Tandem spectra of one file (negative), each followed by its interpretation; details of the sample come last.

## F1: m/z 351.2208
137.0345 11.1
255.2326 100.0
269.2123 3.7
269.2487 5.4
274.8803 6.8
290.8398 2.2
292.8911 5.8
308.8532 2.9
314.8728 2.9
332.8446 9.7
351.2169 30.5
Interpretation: Formula candidates: C17H35O5S-, score 0.09. RT 3.8 min. Energy setting: 30.

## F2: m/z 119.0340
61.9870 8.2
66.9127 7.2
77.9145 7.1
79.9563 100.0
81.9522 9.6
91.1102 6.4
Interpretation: Best ion formula, uncertain: C4H7O4-. Much of the strong signal is not assigned to this ion. RT 3.8 min. Energy setting: 30.

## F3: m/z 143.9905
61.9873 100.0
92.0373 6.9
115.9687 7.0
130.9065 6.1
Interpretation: Likely inorganic or metal-containing ion. RT 3.8 min. Energy setting: 30.

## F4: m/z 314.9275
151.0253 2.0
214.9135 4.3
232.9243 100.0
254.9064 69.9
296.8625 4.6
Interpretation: Likely inorganic or metal-containing ion. RT 3.8 min. Energy setting: 30.

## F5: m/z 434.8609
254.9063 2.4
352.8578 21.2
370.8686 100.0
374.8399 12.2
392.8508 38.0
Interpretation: Likely inorganic or metal-containing ion. RT 3.8 min. Energy setting: 30.

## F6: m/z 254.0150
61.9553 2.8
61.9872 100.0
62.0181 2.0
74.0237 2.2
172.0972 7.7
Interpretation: Formula candidates: C7H12NO5S2-, score 0.26. RT 3.8 min. Energy setting: 30.

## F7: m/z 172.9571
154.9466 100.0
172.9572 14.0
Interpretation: Likely inorganic or metal-containing ion. RT 3.8 min. Energy setting: 30.

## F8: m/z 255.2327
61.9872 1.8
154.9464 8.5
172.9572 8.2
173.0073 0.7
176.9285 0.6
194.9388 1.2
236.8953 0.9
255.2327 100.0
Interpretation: Best ion formula, uncertain: C16H31O2-. RT 3.9 min. Energy setting: 30.

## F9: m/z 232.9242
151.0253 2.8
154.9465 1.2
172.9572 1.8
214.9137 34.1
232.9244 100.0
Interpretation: Likely inorganic or metal-containing ion. RT 3.9 min. Energy setting: 30.

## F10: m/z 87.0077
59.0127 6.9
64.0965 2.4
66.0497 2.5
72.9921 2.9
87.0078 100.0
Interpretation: Best ion formula, uncertain: C3H3O3-. RT 3.9 min. Energy setting: 30.
Fragment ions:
  59.0127 C2H3O2-
  72.9921 C2HO3-
  87.0078 C3H3O3- (precursor)

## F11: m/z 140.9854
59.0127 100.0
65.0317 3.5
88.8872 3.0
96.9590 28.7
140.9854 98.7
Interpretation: Best ion formula, uncertain: C2H5O5S-. A better scan would help confirm this. The spectrum may be mixed. RT 3.9 min. Energy setting: 30.
Fragment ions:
  59.0127 C2H3O2-
  96.9590 HO4S-
  140.9854 C2H5O5S- (precursor)

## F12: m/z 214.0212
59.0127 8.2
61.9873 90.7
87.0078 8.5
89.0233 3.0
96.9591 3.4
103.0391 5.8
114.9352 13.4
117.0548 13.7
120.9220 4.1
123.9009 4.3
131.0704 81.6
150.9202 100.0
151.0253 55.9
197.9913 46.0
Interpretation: Unknown. RT 3.9 min. Energy setting: 30.

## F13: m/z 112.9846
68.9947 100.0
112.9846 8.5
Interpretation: Likely Trifluoroacetic acid, O=C(O)C(F)(F)F (C2HF3O2, [M-H]-). Class: Carboxylic acids and derivatives. A better scan would help confirm this. RT 3.9 min. Energy setting: 30.
Possible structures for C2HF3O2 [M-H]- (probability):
  Trifluoroacetic acid, O=C(O)C(F)(F)F, p=0.77
  other, p=0.23
Fragment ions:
  68.9947 CF3-
  112.9846 C2F3O2- (precursor)

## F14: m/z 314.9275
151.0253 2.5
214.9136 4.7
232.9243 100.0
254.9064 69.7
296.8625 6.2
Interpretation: Likely inorganic or metal-containing ion. RT 3.9 min. Energy setting: 30.

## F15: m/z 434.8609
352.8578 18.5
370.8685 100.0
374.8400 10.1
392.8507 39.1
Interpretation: Likely inorganic or metal-containing ion. RT 3.9 min. Energy setting: 30.

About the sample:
Source: Mus musculus
Instrument: Thermo Q Exactive HF-X Orbitrap
Study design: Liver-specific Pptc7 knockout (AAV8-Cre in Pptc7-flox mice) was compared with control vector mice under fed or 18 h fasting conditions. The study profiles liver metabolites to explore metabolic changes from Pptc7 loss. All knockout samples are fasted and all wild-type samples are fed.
Genotype: hepatic Pptc7 knockout
Extract: acetonitrile/methanol/water 4/4/2
Material: Liver
Method: HILIC negative mode
Treatment: fasting 18 h
Study: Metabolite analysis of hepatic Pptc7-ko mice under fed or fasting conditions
